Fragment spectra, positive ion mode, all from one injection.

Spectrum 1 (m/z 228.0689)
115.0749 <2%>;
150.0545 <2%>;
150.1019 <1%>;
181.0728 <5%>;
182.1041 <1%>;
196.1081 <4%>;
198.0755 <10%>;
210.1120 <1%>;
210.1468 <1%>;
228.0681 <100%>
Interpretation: By mass alone: 115.0749 C6H11O2+. Eluted at 141 s.

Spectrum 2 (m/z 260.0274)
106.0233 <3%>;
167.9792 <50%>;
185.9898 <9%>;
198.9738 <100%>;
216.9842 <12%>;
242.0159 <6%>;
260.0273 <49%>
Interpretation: Likely inorganic or metal-containing ion. Confidence 0.80. Eluted at 35 s.

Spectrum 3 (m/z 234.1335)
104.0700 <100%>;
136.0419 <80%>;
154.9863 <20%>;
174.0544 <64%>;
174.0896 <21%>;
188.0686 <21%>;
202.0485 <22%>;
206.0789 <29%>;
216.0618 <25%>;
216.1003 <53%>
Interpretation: C10H20NO5+; most likely C10H19NO5 as [M+H]+. No structure assigned. Eluted at 166 s.

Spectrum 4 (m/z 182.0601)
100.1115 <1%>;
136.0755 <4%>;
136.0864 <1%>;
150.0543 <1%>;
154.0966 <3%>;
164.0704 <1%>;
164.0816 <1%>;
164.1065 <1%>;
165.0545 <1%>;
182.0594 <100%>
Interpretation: By mass alone: 136.0864 C7H10N3+. Eluted at 70 s.

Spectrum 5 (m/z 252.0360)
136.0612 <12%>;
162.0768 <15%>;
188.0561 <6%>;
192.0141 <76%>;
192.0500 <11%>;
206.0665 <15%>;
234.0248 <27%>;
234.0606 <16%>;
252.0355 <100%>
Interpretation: Precursor loses H2O to 234.0248, C2H4O2 to 192.0141. Tentative formulas, best first: C8H14NO4S2+, score 0.10. Eluted at 49 s.

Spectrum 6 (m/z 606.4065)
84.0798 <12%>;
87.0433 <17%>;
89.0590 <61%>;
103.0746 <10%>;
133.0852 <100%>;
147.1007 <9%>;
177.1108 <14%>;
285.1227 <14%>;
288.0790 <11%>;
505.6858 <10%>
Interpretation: C27H60NO13+; most likely C27H56O13 as [M+NH4]+. No structure assigned. Likely class: Organooxygen compounds. This scan alone may not settle the call. Confidence 0.92. Eluted at 303 s.
Peaks: 87.0433 C4H7O2+ | 89.0590 C4H9O2+ | 103.0746 C5H11O2+ | 133.0852 C6H13O3+ | 147.1007 C7H15O3+ | 177.1108 C8H17O4+

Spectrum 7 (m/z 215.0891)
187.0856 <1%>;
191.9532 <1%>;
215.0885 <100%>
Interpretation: The ion is C8H16NaO5+. Another ion of the same compound would help confirm this. Eluted at 184 s.

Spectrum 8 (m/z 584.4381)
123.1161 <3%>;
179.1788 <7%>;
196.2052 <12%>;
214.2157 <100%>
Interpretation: Tentative formulas, best first: C29H62NO10+, score 0.23. Eluted at 195 s.

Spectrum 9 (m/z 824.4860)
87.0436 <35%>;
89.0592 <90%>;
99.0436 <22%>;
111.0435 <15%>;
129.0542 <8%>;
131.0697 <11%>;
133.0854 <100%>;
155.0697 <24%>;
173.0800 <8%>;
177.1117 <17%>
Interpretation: Ion formula probably C36H74NO19+. Confidence 0.59. Eluted at 274 s.
Possible structures for C36H70O19 [M+NH4]+ (probability): OCCOCCOCCOCCOCCOCCOCCOCCOC1COC2C(OCCOCCOCCOCCOCCOCCOCCO)COC12 (in silico) (0.09) | OCCOCCOCCOCCOCCOCCOCCOCCOCCOC1COC2C(OCCOCCOCCOCCOCCOCCO)COC12 (in silico) (0.03) | none of these (0.88)
Peaks: 87.0436 C4H7O2+ | 89.0592 C4H9O2+ | 99.0436 C5H7O2+ | 111.0435 C6H7O2+ | 129.0542 C6H9O3+ | 131.0697 C6H11O3+ | 133.0854 C6H13O3+ | 155.0697 C8H11O3+ | 173.0800 C8H13O4+ | 177.1117 C8H17O4+

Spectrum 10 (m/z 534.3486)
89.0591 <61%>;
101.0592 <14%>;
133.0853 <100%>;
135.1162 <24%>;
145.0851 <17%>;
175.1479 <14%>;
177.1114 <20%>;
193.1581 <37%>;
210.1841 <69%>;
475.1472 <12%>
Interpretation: The ion is C23H52NO12+. This scan alone may not settle the call. Confidence 0.93. Eluted at 206 s.
Peaks: 89.0591 C4H9O2+ | 101.0592 C5H9O2+ | 133.0853 C6H13O3+ | 135.1162 C10H15+ | 145.0851 C7H13O3+ | 175.1479 C13H19+ | 177.1114 C8H17O4+ | 193.1581 C13H21O+ | 210.1841 C13H24NO+

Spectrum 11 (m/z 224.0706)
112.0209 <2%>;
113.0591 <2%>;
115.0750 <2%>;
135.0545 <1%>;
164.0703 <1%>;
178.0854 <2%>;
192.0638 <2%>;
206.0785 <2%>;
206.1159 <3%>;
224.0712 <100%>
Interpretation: Unassigned. Eluted at 89 s.

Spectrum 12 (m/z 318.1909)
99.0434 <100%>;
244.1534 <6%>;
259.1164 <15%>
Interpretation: Ion formula probably C15H28NO6+. Confidence 0.74. Eluted at 214 s.
Peaks: 99.0434 C5H7O2+ | 244.1534 C12H22NO4+ | 259.1164 C12H19O6+

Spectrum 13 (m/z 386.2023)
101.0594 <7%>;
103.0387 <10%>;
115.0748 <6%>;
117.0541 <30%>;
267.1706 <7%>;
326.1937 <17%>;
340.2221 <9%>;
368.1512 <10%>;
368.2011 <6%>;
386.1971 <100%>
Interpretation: By mass alone: 117.0541 C5H9O3+, 115.0748 C6H11O2+, 103.0387 C4H7O3+, 101.0594 C5H9O2+. Eluted at 226 s.

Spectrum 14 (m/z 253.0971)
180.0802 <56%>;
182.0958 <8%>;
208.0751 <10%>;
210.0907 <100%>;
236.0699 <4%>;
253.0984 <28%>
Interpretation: [M+H]+ of C15H12N2O2; best candidate, uncertain: Oxcarbazepine, NC(=O)N1c2ccccc2CC(=O)c2ccccc21. Likely class: Benzazepines. Confidence 0.61. Eluted at 253 s.
Possible structures for C15H12N2O2 [M+H]+ (probability): Oxcarbazepine, NC(=O)N1c2ccccc2CC(=O)c2ccccc21 (0.61) | Carbamazepine-10,11-epoxide, NC(=O)N1c2ccccc2C2OC2c2ccccc21 (0.19) | none of these (0.20)
Peaks: 180.0802 C13H10N+ | 182.0958 C13H12N+ | 208.0751 C14H10NO+ | 210.0907 C14H12NO+ | 236.0699 C15H10NO2+ | 253.0984 C15H13N2O2+ precursor

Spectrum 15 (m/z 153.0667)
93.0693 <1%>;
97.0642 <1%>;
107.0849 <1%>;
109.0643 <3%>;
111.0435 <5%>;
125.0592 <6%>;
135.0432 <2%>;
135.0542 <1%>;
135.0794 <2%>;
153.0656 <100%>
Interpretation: The ion is C7H9N2O2+. Eluted at 57 s.

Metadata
Source given for the study: environmental samples
Instrument: LTQ Orbitrap Elite
Method: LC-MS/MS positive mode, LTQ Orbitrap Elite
Site: Tijuana River
Latitude and longitude as deposited: 32.55 N, 117.08 W
Extract: PPL solid-phase extraction
Material: seawater or river water
Setting: river water (Tijuana River)
Study: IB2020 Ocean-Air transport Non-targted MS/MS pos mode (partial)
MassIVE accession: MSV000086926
